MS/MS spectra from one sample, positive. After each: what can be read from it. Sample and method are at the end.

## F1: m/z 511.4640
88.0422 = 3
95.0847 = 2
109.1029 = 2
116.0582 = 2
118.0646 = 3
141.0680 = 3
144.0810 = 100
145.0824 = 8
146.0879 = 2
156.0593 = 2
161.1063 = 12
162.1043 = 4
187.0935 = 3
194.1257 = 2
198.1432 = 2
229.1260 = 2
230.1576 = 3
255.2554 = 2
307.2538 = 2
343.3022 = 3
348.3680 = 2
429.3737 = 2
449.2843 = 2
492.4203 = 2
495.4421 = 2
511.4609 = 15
[M+H]+ of C34H58N2O; probably tryptamine-C24:0, CCCCCCCCCCCCCCCCCCCCCCCC(=O)NCCc1c[nH]c2ccccc12 or a near isomer. Likely class: Indoles and derivatives. Confidence 0.71. RT = 546 s.
Chance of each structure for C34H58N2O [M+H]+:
0.71 tryptamine-C24:0, CCCCCCCCCCCCCCCCCCCCCCCC(=O)NCCc1c[nH]c2ccccc12
0.29 none of these

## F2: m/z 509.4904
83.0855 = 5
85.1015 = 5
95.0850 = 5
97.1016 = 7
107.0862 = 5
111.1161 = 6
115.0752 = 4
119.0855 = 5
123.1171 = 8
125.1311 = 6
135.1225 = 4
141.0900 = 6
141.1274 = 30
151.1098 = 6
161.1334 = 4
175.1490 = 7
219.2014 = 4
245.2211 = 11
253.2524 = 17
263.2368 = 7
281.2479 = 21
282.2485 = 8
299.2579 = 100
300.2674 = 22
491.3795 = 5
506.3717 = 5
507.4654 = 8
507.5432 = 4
Small ions: 141.1274 C9H17O+, 123.1171 C9H15+, 107.0862 C8H11+, 97.1016 C7H13+. RT = 601 s

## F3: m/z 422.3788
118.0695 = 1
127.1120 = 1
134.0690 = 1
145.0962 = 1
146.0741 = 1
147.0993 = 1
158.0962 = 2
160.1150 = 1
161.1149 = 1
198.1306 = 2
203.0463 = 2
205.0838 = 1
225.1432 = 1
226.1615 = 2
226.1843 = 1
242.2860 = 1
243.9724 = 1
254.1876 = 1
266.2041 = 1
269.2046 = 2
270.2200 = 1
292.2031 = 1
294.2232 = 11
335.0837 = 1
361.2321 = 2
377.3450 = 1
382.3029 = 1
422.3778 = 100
Small ions: 158.0962 C11H12N+, 127.1120 C8H15O+. RT = 700 s

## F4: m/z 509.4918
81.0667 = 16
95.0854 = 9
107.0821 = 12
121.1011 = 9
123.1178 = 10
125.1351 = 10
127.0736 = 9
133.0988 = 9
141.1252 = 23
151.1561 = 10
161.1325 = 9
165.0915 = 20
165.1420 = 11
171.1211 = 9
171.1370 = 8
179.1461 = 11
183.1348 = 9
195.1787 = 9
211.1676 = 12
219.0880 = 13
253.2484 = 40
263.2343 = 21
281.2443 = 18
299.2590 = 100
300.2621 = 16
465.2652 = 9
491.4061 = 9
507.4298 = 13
Small ions: 165.0915 C10H13O2+, 161.1325 C12H17+, 121.1011 C9H13+, 107.0821 C3H11N2O2+, 95.0854 C7H11+. RT = 710 s

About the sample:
Organism or sample type: Homo sapiens
Acquired on: maXis
Sample: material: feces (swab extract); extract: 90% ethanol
Dataset: AMG 500 09202016
Keywords: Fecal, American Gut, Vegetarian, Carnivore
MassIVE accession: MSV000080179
